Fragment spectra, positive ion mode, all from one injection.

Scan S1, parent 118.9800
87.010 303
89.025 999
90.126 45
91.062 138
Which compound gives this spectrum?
Reads as inorganic or metal-containing ion. A better scan would help confirm this. Retention time: 13.1 min.

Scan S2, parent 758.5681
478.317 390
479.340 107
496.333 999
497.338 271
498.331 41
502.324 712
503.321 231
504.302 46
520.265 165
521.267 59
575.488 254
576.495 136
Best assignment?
Best ion formula, uncertain: C42H81NO8P+. A better scan would help confirm this. Retention time: 13.2 min.

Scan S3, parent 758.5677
478.345 333
479.344 101
496.339 999 C24H51NO7P+
497.338 284 C28H50O5P+
498.334 42 C27H49NO5P+
502.339 694
503.313 195 C26H48O7P+
504.304 47 C25H47NO7P+
520.317 170
521.323 60
575.501 227
576.522 117
What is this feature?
Best ion formula, uncertain: C42H81NO8P+. A better scan would help confirm this. Retention time: 13.2 min.

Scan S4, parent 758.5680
478.361 386
479.359 111
496.316 999
497.303 293
498.377 48
502.309 713
503.303 236
504.319 53
520.289 179
521.327 69 C26H50O8P+
575.510 241
576.505 108
Best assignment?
Best ion formula, uncertain: C42H81NO8P+. A better scan would help confirm this. Retention time: 13.2 min.

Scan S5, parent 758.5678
478.406 399
479.391 115
496.397 999 C29H54NO5+
497.378 288 C29H54O4P+
498.395 47 C25H57NO6P+
502.372 665
503.356 211
504.343 49 C26H51NO6P+
520.352 181
521.349 64
575.537 229 C38H71O3+
576.540 89
Annotation?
Best ion formula, uncertain: C42H81NO8P+. A better scan would help confirm this. Retention time: 13.1 min.

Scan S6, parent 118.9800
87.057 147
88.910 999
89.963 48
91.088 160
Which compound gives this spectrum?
Reads as inorganic or metal-containing ion. A better scan would help confirm this. Retention time: 13.2 min.

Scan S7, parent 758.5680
478.354 379 C28H48NO5+
479.362 110
496.354 999 C28H51NO4P+
497.337 319 C28H50O5P+
498.327 58
502.345 726
503.353 233 C27H52O6P+
504.365 55
520.327 166
521.358 66 C27H54O7P+
575.523 255
576.531 115
Identity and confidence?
Best ion formula, uncertain: C42H81NO8P+. A better scan would help confirm this. Retention time: 13.1 min.

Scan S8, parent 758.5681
478.397 403
479.414 118 C30H55O4+
496.408 999 C26H59NO5P+
497.384 288
498.333 44 C27H49NO5P+
502.360 765
503.350 212 C27H52O6P+
504.327 41
520.297 177
521.360 72 C27H54O7P+
575.562 250
576.532 94
What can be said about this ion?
A weak lead: PC 34:2, C42H80NO8P, [M+H]+. A better scan would help confirm this. Retention time: 13.2 min.

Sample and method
Species: Homo sapiens
Instrument: LTQ Orbitrap Velos (Thermo Scientific)
Material: maternal plasma
Title: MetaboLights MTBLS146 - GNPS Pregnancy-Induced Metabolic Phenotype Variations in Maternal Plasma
